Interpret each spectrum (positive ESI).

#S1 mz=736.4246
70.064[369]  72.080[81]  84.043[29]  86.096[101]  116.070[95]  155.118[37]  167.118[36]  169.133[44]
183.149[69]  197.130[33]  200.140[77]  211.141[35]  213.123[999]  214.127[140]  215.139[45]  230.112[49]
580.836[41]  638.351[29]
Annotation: By mass alone: 116.070 C5H10NO2+, 86.096 C5H12N+, 72.080 C4H10N+. No formula scored well. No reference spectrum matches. Observed at 577 s.

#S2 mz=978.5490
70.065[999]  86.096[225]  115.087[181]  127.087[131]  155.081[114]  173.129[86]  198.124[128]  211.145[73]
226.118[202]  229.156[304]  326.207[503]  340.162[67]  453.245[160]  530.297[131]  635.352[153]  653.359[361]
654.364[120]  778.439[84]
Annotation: By mass alone: 173.129 C8H17N2O2+, 127.087 C6H11N2O+, 115.087 C5H11N2O+, 86.096 C5H12N+, 70.065 C4H8N+. Commonly read as 86.096 (leucine or isoleucine immonium), 70.065 (proline immonium), though other structures fit. No formula scored well. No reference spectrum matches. Observed at 558 s.

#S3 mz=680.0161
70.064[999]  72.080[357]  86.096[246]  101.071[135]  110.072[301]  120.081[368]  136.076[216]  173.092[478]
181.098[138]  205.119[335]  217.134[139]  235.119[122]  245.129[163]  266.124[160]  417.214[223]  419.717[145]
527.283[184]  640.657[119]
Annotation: By mass alone: 173.092 C7H13N2O3+, 136.076 C8H10NO+, 120.081 C8H10N+, 101.071 C4H9N2O+, 86.096 C5H12N+. Commonly read as 136.076 (tyrosine immonium), 120.081 (phenylalanine immonium), 86.096 (leucine or isoleucine immonium), though other structures fit. No formula scored well. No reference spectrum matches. Observed at 532 s.

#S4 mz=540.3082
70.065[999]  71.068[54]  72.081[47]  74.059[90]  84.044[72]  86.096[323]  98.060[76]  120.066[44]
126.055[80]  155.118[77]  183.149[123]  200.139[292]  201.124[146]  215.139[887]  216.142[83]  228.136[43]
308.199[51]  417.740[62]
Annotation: By mass alone: 126.055 C6H8NO2+, 98.060 C5H8NO+, 86.096 C5H12N+, 84.044 C4H6NO+, 74.059 C3H8NO+, 70.065 C4H8N+. Commonly read as 86.096 (leucine or isoleucine immonium), 70.065 (proline immonium), though other structures fit. No formula scored well. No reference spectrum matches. Observed at 542 s.

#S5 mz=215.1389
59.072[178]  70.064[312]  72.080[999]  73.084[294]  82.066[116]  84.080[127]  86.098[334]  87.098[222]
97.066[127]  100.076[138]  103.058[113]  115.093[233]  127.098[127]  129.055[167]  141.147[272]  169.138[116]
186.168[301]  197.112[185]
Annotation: Likely formula C10H18N2O3 ([M+H]+, ion C10H19N2O3+). Observed at 533 s.

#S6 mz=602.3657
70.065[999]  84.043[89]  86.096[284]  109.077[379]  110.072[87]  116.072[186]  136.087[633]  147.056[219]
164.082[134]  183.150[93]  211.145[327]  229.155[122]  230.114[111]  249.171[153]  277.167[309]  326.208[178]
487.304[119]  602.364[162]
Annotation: By mass alone: 136.087 C7H10N3+, 109.077 C6H9N2+, 86.096 C5H12N+, 70.065 C4H8N+. Commonly read as 86.096 (leucine or isoleucine immonium), 70.065 (proline immonium), though other structures fit. No formula scored well. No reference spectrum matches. Observed at 511 s.

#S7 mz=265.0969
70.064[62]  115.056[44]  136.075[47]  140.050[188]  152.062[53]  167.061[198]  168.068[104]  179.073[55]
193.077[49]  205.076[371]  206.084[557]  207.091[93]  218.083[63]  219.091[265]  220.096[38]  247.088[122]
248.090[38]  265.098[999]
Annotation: Likely Perlolyrine, OCc1ccc(-c2nccc3c2[nH]c2ccccc23)o1 (C16H12N2O2, [M+H]+). Confidence 0.75. Observed at 542 s.
Chance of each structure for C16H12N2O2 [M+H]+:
- Perlolyrine, OCc1ccc(-c2nccc3c2[nH]c2ccccc23)o1 0.75
- [2-(9H-pyrido[3,4-b]indol-1-yl)furan-3-yl]methanol, OCc1ccoc1-c1nccc2c1[nH]c1ccccc12 0.03
- none of these 0.22
Annotated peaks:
- 140.050: C10H6N+ (C6H7NO2 lost)
- 167.061: C11H7N2+ (piece *c1nccc2c1[nH]c1ccccc12)
- 168.068: C11H8N2+•
- 193.077: C13H9N2+ (C3H4O2 lost)
- 205.076: C14H9N2+ (C2H4O2 lost)
- 206.084: C14H10N2+•
- 207.091: C14H11N2+ (C2H2O2 lost)
- 218.083: C15H10N2+•
- 247.088: C16H11N2O+ (H2O lost)
- 265.098: C16H13N2O2+ precursor

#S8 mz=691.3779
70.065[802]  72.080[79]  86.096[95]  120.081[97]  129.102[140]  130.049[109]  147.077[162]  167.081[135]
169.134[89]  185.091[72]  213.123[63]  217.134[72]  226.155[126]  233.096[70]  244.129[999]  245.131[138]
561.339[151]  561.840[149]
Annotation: Tentative composition C32H51N8O9+. Confidence 0.56. Observed at 578 s.
Annotated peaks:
- 70.065: C4H8N+
- 86.096: C5H12N+
- 120.081: C8H10N+
- 129.102: C6H13N2O+
- 147.077: C5H11N2O3+
- 167.081: C8H11N2O2+
- 169.134: C9H17N2O+
- 213.123: C10H17N2O3+
- 217.134: C13H17N2O+
- 226.155: C11H20N3O2+
- 244.129: C10H18N3O4+
- 561.339: C28H45N6O6+ (C4H6N2O3 lost)

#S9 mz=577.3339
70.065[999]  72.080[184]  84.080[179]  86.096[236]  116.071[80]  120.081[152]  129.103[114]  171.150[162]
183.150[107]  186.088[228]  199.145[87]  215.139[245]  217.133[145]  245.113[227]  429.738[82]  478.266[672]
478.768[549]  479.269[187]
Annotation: By mass alone: 171.150 C9H19N2O+, 129.103 C6H13N2O+, 120.081 C8H10N+, 116.071 C5H10NO2+, 86.096 C5H12N+, 84.080 C5H10N+, 72.080 C4H10N+, 70.065 C4H8N+. Commonly read as 120.081 (phenylalanine immonium), 86.096 (leucine or isoleucine immonium), 84.080 (lysine or pipecolate immonium), though other structures fit. No formula scored well. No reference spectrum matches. Observed at 529 s.

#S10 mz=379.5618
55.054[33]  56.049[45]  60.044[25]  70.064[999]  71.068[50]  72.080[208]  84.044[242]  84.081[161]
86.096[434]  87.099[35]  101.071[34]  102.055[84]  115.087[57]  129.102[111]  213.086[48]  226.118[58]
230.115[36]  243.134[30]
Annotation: By mass alone: 115.087 C5H11N2O+, 102.055 C4H8NO2+, 86.096 C5H12N+, 84.081 C5H10N+, 84.044 C4H6NO+, 70.064 C4H8N+. Commonly read as 86.096 (leucine or isoleucine immonium), 84.081 (lysine or pipecolate immonium), 84.044 (glutamate or glutamine fragment), though other structures fit. No formula scored well. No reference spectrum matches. Observed at 511 s.

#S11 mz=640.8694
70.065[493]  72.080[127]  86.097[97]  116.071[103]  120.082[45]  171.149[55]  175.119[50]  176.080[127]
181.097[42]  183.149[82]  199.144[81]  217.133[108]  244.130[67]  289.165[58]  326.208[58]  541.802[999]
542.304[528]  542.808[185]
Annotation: By mass alone: 116.071 C5H10NO2+, 86.097 C5H12N+, 72.080 C4H10N+, 70.065 C4H8N+. Commonly read as 70.065 (proline immonium), though other structures fit. No formula scored well. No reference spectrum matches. Observed at 554 s.

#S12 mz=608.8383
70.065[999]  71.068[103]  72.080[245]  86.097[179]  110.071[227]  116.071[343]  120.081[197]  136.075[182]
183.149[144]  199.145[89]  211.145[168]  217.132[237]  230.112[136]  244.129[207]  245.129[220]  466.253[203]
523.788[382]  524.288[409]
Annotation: By mass alone: 120.081 C8H10N+, 116.071 C5H10NO2+, 110.071 C5H8N3+, 86.097 C5H12N+, 72.080 C4H10N+, 70.065 C4H8N+. Commonly read as 120.081 (phenylalanine immonium), 110.071 (histidine immonium), 86.097 (leucine or isoleucine immonium), though other structures fit. No formula scored well. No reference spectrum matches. Observed at 583 s.

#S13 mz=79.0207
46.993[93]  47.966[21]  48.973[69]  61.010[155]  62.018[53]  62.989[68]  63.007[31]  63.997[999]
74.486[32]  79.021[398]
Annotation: Likely Dimethyl sulfoxide, C[S+](C)[O-] (C2H6OS, [M+H]+). Confidence 0.78. Observed at 545 s.
Chance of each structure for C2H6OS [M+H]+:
- Dimethyl sulfoxide, C[S+](C)[O-] 0.78
- none of these 0.22
Annotated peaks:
- 61.010: C2H5S+ (H2O lost)
- 79.021: C2H7OS+ precursor

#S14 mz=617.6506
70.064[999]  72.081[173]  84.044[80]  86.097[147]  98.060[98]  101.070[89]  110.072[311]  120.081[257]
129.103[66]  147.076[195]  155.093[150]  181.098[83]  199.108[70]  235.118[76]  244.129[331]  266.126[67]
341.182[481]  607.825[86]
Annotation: By mass alone: 147.076 C5H11N2O3+, 129.103 C6H13N2O+, 120.081 C8H10N+, 101.070 C4H9N2O+, 98.060 C5H8NO+, 86.097 C5H12N+, 84.044 C4H6NO+, 72.081 C4H10N+. Commonly read as 120.081 (phenylalanine immonium), though other structures fit. No formula scored well. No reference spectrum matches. Observed at 517 s.

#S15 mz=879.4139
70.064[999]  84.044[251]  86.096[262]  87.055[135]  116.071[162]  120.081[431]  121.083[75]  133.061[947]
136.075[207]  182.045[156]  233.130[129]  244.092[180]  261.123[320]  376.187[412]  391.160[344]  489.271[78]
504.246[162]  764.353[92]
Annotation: By mass alone: 120.081 C8H10N+, 116.071 C5H10NO2+, 86.096 C5H12N+, 84.044 C4H6NO+, 70.064 C4H8N+. Commonly read as 120.081 (phenylalanine immonium), 86.096 (leucine or isoleucine immonium), 84.044 (glutamate or glutamine fragment), though other structures fit. No formula scored well. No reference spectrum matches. Observed at 568 s.

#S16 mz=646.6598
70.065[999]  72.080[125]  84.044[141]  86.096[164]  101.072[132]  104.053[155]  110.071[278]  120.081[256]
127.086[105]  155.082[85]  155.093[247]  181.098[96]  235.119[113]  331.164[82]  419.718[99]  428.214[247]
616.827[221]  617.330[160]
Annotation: By mass alone: 155.082 C7H11N2O2+, 120.081 C8H10N+, 110.071 C5H8N3+, 86.096 C5H12N+, 84.044 C4H6NO+, 70.065 C4H8N+. Commonly read as 120.081 (phenylalanine immonium), 110.071 (histidine immonium), 86.096 (leucine or isoleucine immonium), though other structures fit. No formula scored well. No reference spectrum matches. Observed at 516 s.

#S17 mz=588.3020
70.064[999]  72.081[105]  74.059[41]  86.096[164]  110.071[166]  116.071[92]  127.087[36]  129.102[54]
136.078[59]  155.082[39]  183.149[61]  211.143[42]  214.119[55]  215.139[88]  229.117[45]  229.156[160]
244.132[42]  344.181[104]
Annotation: By mass alone: 129.102 C6H13N2O+, 116.071 C5H10NO2+, 110.071 C5H8N3+, 86.096 C5H12N+, 72.081 C4H10N+. Commonly read as 110.071 (histidine immonium), 86.096 (leucine or isoleucine immonium), though other structures fit. No formula scored well. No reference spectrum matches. Observed at 552 s.

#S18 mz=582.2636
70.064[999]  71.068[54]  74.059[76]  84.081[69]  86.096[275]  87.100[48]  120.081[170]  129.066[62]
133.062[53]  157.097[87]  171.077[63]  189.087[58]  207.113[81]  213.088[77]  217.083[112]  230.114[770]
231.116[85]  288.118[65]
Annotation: By mass alone: 129.066 C5H9N2O2+, 120.081 C8H10N+, 84.081 C5H10N+, 70.064 C4H8N+. Commonly read as 120.081 (phenylalanine immonium), 70.064 (proline immonium), though other structures fit. No formula scored well. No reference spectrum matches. Observed at 502 s.

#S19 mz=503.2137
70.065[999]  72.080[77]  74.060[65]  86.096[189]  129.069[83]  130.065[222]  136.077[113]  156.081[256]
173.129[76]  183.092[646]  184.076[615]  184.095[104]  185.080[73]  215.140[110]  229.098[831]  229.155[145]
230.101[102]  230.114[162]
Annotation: By mass alone: 156.081 C11H10N+, 136.077 C8H10NO+, 130.065 C9H8N+, 86.096 C5H12N+, 74.060 C3H8NO+, 72.080 C4H10N+, 70.065 C4H8N+. Commonly read as 130.065 (indole methylene), 70.065 (proline immonium), though other structures fit. Tentative formulas, best first: C24H31N4O8+ 0.13. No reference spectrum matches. Observed at 562 s.

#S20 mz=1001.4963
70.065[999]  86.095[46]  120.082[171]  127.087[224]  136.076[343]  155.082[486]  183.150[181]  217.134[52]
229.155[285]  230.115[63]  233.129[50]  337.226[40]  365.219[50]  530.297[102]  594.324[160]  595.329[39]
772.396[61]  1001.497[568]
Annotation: By mass alone: 155.082 C7H11N2O2+, 136.076 C8H10NO+, 127.087 C6H11N2O+, 70.065 C4H8N+. Commonly read as 136.076 (tyrosine immonium), 70.065 (proline immonium), though other structures fit. No formula scored well. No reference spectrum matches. Observed at 558 s.

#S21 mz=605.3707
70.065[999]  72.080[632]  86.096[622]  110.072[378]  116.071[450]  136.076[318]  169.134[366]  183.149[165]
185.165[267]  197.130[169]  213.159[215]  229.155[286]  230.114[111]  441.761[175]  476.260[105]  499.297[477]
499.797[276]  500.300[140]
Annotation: By mass alone: 169.134 C9H17N2O+, 136.076 C8H10NO+, 116.071 C5H10NO2+, 110.072 C5H8N3+, 86.096 C5H12N+, 72.080 C4H10N+, 70.065 C4H8N+. Commonly read as 136.076 (tyrosine immonium), 110.072 (histidine immonium), 86.096 (leucine or isoleucine immonium), though other structures fit. No formula scored well. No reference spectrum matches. Observed at 576 s.

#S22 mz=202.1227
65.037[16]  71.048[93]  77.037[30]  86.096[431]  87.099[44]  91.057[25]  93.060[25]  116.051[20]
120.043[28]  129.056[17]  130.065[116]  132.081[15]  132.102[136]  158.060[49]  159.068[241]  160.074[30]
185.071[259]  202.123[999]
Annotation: Likely formula C13H15NO ([M+H]+, ion C13H16NO+). This scan alone may not settle the call. Confidence 0.91. Observed at 580 s.
Chance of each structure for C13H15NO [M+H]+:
- 2-butan-2-yl-1H-quinolin-4-one, CCC(C)c1cc(=O)c2ccccc2[nH]1 0.28
- none of these 0.72
Annotated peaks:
- 86.096: C5H12N+ (C8H4O lost)
- 116.051: C8H6N+ (C5H10O lost)
- 130.065: C9H8N+ (C4H8O lost)
- 158.060: C10H8NO+ (C3H8 lost)
- 159.068: C10H9NO+•
- 202.123: C13H16NO+ precursor

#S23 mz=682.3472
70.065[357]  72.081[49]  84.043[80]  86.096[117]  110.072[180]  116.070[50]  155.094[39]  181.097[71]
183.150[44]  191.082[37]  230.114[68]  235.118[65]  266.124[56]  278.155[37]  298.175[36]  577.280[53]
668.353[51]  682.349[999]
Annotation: By mass alone: 86.096 C5H12N+, 72.081 C4H10N+, 70.065 C4H8N+. Commonly read as 86.096 (leucine or isoleucine immonium), 70.065 (proline immonium), though other structures fit. No formula scored well. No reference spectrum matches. Observed at 517 s.

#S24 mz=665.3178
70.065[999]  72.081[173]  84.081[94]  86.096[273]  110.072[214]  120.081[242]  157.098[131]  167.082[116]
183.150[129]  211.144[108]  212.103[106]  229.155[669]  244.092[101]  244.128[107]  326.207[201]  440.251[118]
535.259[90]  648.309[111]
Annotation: Tentative composition C35H45N4O9+. Confidence 0.60. Observed at 568 s.
Annotated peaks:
- 70.065: C4H8N+
- 72.081: C4H10N+
- 84.081: C5H10N+
- 86.096: C5H12N+
- 110.072: C5H8N3+
- 120.081: C8H10N+
- 157.098: C7H13N2O2+
- 167.082: C8H11N2O2+
- 183.150: C10H19N2O+
- 211.144: C11H19N2O2+
- 212.103: C9H14N3O3+
- 229.155: C11H21N2O3+
- 244.092: C9H14N3O5+
- 326.207: C16H28N3O4+
- 535.259: C34H35N2O4+ (CH10N2O5 lost)

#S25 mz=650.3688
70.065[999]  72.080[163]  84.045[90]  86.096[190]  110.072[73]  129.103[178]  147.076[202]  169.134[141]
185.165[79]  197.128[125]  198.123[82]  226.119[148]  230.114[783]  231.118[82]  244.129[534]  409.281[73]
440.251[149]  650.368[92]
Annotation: By mass alone: 169.134 C9H17N2O+, 147.076 C5H11N2O3+, 129.103 C6H13N2O+, 86.096 C5H12N+, 72.080 C4H10N+, 70.065 C4H8N+. Commonly read as 86.096 (leucine or isoleucine immonium), 70.065 (proline immonium), though other structures fit. No formula scored well. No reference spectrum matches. Observed at 533 s.

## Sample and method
Source: Pseudomonas aeruginosa
Acquired on: timsTOF Pro
Preparation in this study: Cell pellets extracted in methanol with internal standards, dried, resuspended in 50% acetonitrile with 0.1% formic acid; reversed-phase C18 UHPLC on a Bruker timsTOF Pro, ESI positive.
Sample: medium: LB medium; strain: isolate F2165; time: grown to OD600 about 2; material: bacterial cell pellet; extract: methanol; method: reversed-phase C18 LC-MS, ESI positive, timsTOF Pro
Dataset: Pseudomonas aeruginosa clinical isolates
